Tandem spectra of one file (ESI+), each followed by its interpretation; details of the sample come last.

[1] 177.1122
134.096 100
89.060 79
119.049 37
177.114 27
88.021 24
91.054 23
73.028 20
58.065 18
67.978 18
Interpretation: Tentative composition C8H17O4+. Retention time: 2.1 min.

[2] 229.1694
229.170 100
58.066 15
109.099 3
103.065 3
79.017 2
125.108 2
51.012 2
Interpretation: Tentative composition C15H21N2+. Estimated probability 0.65. Retention time: 2.4 min.

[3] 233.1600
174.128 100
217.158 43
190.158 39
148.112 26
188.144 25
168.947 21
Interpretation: No annotation. Retention time: 2.5 min.

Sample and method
MS platform: Q Exactive
Method: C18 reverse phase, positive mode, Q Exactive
Run type: blank
Title: CMI - SEED - Cecum Metabolomics
Repository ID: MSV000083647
